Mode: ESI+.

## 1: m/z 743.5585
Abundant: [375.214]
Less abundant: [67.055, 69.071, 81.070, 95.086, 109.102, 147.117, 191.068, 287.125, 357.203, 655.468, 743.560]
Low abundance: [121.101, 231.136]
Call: Best ion formula, uncertain: C47H76NaO5+. RT 21.5 min.

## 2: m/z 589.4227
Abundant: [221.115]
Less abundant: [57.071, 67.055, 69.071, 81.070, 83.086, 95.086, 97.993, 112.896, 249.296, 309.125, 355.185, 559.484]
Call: By mass alone: 95.086 C7H11+, 83.086 C6H11+, 81.070 C6H9+, 69.071 C5H9+. No formula scored well. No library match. RT 21.5 min.

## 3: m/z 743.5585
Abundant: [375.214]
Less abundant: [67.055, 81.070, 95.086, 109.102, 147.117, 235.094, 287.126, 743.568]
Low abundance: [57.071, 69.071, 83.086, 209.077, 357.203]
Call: By mass alone: 109.102 C8H13+, 95.086 C7H11+, 83.086 C6H11+, 81.070 C6H9+, 69.071 C5H9+, 67.055 C5H7+. No formula scored well. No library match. RT 21.6 min.

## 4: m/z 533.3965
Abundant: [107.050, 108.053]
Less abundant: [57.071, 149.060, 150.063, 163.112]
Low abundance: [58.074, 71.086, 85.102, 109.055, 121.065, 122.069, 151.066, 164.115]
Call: By mass alone: 107.050 C7H7O+, 71.086 C5H11+. No formula scored well. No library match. RT 21.6 min.

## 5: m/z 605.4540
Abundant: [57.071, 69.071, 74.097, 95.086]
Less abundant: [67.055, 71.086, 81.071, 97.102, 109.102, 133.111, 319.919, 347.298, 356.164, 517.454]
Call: By mass alone: 109.102 C8H13+, 95.086 C7H11+, 81.071 C6H9+, 74.097 C4H12N+, 71.086 C5H11+, 69.071 C5H9+. No formula scored well. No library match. RT 21.6 min.

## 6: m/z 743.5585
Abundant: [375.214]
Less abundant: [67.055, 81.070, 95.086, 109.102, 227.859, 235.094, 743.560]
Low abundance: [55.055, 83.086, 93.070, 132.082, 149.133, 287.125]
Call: By mass alone: 149.133 C11H17+, 132.082 C9H10N+, 109.102 C8H13+, 95.086 C7H11+, 93.070 C7H9+, 83.086 C6H11+, 81.070 C6H9+. No formula scored well. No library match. RT 21.6 min.

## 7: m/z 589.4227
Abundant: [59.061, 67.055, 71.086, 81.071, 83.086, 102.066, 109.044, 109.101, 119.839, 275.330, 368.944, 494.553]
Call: A weak lead: PA 29:0, C32H63O8P, [M+H-H2O]+. RT 21.7 min.

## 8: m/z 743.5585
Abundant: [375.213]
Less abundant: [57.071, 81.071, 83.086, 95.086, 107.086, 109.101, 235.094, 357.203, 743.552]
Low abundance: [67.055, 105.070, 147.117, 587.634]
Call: By mass alone: 147.117 C11H15+, 109.101 C8H13+, 107.086 C8H11+, 105.070 C8H9+, 95.086 C7H11+, 83.086 C6H11+, 67.055 C5H7+. No formula scored well. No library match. RT 21.7 min.

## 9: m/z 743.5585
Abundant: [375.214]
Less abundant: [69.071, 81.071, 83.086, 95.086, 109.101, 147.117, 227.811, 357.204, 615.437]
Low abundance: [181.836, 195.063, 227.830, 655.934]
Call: By mass alone: 109.101 C8H13+, 95.086 C7H11+, 83.086 C6H11+, 81.071 C6H9+, 69.071 C5H9+. No formula scored well. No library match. RT 21.9 min.

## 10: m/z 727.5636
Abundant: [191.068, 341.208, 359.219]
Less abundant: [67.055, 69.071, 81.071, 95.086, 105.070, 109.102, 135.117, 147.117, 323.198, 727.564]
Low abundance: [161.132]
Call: Best ion formula, uncertain: C47H76NaO4+. RT 21.9 min.

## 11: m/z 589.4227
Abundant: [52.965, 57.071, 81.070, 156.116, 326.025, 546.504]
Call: A weak lead: PA 29:0, C32H63O8P, [M+H-H2O]+. This scan alone may not settle the call. (p = 0.68). RT 22.0 min.
Peak assignments: 81.070 C6H9+ | 57.071 C4H9+

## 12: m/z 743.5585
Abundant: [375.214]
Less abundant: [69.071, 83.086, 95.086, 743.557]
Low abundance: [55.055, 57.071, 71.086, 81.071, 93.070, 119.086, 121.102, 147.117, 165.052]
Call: By mass alone: 95.086 C7H11+, 83.086 C6H11+, 81.071 C6H9+, 69.071 C5H9+. No formula scored well. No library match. RT 22.0 min.

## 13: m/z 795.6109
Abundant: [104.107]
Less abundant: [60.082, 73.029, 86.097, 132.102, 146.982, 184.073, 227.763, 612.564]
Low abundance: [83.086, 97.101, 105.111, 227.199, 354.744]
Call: By mass alone: 132.102 C6H14NO2+, 104.107 C5H14NO+, 86.097 C5H12N+, 83.086 C6H11+. No formula scored well. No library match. RT 22.0 min.

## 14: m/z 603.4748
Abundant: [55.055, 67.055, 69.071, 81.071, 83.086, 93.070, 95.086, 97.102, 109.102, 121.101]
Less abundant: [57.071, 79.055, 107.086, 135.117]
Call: By mass alone: 121.101 C9H13+, 109.102 C8H13+, 107.086 C8H11+, 97.102 C7H13+, 95.086 C7H11+, 93.070 C7H9+, 83.086 C6H11+, 81.071 C6H9+, 79.055 C6H7+. No formula scored well. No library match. RT 22.1 min.

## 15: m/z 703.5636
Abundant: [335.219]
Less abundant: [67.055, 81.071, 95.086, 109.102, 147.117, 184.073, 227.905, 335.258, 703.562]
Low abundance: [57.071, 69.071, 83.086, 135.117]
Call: Best ion formula, uncertain: C45H76NaO4+. RT 22.1 min.

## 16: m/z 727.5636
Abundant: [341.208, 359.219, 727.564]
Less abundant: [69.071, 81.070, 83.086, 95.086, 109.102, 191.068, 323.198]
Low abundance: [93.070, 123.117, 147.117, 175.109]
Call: Best ion formula, uncertain: C47H76NaO4+. RT 22.1 min.

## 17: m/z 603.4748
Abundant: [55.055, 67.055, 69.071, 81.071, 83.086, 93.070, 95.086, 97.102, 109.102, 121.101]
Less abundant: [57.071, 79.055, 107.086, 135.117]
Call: By mass alone: 135.117 C10H15+, 121.101 C9H13+, 109.102 C8H13+, 107.086 C8H11+, 97.102 C7H13+, 95.086 C7H11+, 93.070 C7H9+, 83.086 C6H11+, 81.071 C6H9+, 79.055 C6H7+. No formula scored well. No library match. RT 22.1 min.

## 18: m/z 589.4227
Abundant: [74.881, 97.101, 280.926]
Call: Best ion formula, uncertain: C32H62O7P+. This scan alone may not settle the call. RT 22.2 min.

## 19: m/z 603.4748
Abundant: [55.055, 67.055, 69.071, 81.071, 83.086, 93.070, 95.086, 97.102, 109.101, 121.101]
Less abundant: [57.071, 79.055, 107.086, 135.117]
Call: By mass alone: 121.101 C9H13+, 109.101 C8H13+, 107.086 C8H11+, 97.102 C7H13+, 95.086 C7H11+, 93.070 C7H9+, 83.086 C6H11+, 81.071 C6H9+, 79.055 C6H7+, 69.071 C5H9+. No formula scored well. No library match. RT 22.2 min.

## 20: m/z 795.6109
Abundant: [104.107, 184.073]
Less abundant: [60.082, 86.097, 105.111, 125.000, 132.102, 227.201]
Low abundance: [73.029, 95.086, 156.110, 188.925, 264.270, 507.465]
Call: By mass alone: 132.102 C6H14NO2+, 104.107 C5H14NO+, 95.086 C7H11+, 86.097 C5H12N+. No formula scored well. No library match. RT 22.3 min.

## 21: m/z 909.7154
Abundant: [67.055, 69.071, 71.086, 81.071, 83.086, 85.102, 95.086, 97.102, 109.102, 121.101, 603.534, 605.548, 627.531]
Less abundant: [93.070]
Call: Best ion formula, uncertain: C55H98NaO8+. RT 22.3 min.
Peak assignments: 603.534 C37H72NaO4+ | 121.101 C9H13+ | 109.102 C8H13+ | 97.102 C7H13+ | 95.086 C7H11+ | 93.070 C7H9+ | 85.102 C6H13+ | 83.086 C6H11+ | 81.071 C6H9+ | 71.086 C5H11+ | 69.071 C5H9+ | 67.055 C5H7+

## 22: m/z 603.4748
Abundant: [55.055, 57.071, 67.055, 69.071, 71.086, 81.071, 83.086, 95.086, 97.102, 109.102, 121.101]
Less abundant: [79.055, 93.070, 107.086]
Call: By mass alone: 121.101 C9H13+, 109.102 C8H13+, 107.086 C8H11+, 97.102 C7H13+, 95.086 C7H11+, 93.070 C7H9+, 83.086 C6H11+, 81.071 C6H9+, 79.055 C6H7+, 71.086 C5H11+. No formula scored well. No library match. RT 22.3 min.

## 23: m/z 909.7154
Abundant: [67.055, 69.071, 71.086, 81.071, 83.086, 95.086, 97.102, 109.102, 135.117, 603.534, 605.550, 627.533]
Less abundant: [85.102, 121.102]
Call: Best ion formula, uncertain: C55H98NaO8+. RT 22.3 min.
Peak assignments: 627.533 C39H72NaO4+ | 605.550 C37H74NaO4+ | 603.534 C37H72NaO4+ | 135.117 C10H15+ | 121.102 C9H13+ | 109.102 C8H13+ | 97.102 C7H13+ | 95.086 C7H11+ | 85.102 C6H13+ | 83.086 C6H11+ | 81.071 C6H9+ | 71.086 C5H11+ | 69.071 C5H9+ | 67.055 C5H7+

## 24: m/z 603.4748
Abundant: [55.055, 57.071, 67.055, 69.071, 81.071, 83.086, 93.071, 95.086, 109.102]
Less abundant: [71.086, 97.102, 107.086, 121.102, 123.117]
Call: By mass alone: 121.102 C9H13+, 109.102 C8H13+, 107.086 C8H11+, 97.102 C7H13+, 95.086 C7H11+, 83.086 C6H11+, 81.071 C6H9+, 71.086 C5H11+. No formula scored well. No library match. RT 22.4 min.

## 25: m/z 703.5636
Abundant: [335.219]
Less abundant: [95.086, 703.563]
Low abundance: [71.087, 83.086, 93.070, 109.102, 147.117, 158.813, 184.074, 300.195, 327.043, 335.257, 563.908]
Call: Best ion formula, uncertain: C45H76NaO4+. RT 22.4 min.

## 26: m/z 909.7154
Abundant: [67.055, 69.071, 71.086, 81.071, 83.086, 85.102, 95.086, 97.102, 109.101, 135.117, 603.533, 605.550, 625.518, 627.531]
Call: Best ion formula, uncertain: C55H98NaO8+. RT 22.5 min.
Peak assignments: 625.518 C39H70NaO4+ | 605.550 C37H74NaO4+ | 135.117 C10H15+ | 109.101 C8H13+ | 97.102 C7H13+ | 95.086 C7H11+ | 85.102 C6H13+ | 83.086 C6H11+ | 81.071 C6H9+ | 71.086 C5H11+ | 69.071 C5H9+ | 67.055 C5H7+

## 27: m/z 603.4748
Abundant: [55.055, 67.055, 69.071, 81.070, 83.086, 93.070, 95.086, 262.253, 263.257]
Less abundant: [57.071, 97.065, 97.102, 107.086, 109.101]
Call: By mass alone: 109.101 C8H13+, 107.086 C8H11+, 97.102 C7H13+, 97.065 C6H9O+, 95.086 C7H11+, 93.070 C7H9+, 81.070 C6H9+. No formula scored well. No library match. RT 22.5 min.

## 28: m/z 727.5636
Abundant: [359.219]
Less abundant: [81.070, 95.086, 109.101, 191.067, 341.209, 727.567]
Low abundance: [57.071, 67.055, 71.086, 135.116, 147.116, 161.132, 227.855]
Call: By mass alone: 109.101 C8H13+, 95.086 C7H11+, 81.070 C6H9+. No formula scored well. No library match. RT 22.5 min.

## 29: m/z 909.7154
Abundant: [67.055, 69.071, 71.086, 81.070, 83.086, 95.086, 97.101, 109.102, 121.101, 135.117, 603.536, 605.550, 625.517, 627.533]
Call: Best ion formula, uncertain: C55H98NaO8+. RT 22.5 min.
Peak assignments: 627.533 C39H72NaO4+ | 605.550 C37H74NaO4+ | 135.117 C10H15+ | 121.101 C9H13+ | 109.102 C8H13+ | 97.101 C7H13+ | 95.086 C7H11+ | 83.086 C6H11+ | 81.070 C6H9+ | 71.086 C5H11+ | 69.071 C5H9+ | 67.055 C5H7+

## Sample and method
Source: Homo sapiens
Instrument: Q Exactive Plus
Extract: MTBE/methanol
Material: blood plasma
Title: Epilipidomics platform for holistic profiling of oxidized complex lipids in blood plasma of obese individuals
